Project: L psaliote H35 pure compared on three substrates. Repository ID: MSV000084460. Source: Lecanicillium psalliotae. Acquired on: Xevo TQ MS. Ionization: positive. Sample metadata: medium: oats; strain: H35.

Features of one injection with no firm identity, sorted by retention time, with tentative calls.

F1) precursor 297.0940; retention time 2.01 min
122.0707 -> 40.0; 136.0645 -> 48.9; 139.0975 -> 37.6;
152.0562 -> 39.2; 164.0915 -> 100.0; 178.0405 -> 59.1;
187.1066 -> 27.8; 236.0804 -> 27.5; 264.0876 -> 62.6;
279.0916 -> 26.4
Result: Small ions: 139.0975 C6H11N4+.

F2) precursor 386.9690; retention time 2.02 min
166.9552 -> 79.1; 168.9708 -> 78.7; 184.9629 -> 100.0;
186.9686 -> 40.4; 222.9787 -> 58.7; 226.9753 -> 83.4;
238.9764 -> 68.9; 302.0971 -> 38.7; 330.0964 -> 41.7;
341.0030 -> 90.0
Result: Reads as inorganic or metal-containing ion. (p = 0.65)

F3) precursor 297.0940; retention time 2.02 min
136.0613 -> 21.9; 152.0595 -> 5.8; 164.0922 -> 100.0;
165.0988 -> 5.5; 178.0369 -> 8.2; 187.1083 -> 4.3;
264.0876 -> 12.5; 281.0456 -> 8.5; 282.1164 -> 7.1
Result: Tentative formulas, best first: C9H17N2O9+ 0.13.

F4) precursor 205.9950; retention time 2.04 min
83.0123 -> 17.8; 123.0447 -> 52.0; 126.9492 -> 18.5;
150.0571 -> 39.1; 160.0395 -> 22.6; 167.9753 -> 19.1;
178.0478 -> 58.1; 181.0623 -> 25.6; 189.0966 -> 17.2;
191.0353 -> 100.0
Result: Unassigned.

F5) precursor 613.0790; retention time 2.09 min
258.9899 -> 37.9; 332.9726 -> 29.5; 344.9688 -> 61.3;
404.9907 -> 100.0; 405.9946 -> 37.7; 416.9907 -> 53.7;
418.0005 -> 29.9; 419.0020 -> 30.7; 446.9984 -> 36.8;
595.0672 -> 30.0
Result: Precursor loses H2O to 595.0672. Tentative formulas, best first: C21H20F3N2O16+ 0.09.

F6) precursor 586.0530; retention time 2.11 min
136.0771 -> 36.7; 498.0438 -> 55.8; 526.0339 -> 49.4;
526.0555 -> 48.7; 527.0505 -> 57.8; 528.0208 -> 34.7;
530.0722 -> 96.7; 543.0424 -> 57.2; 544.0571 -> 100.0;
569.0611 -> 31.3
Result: Tentative formulas, best first: C18H19F2N3O15P+ 0.20.

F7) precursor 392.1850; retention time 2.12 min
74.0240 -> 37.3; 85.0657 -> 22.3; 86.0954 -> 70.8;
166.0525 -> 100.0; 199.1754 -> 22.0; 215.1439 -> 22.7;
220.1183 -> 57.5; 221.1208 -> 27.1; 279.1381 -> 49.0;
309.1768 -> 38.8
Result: Small ions: 85.0657 C5H9O+, 74.0240 C2H4NO2+.

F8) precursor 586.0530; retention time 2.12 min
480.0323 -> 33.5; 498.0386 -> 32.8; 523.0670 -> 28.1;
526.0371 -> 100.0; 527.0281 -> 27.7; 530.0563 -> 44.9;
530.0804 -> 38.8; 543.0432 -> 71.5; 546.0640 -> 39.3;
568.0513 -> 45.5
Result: Not annotated.
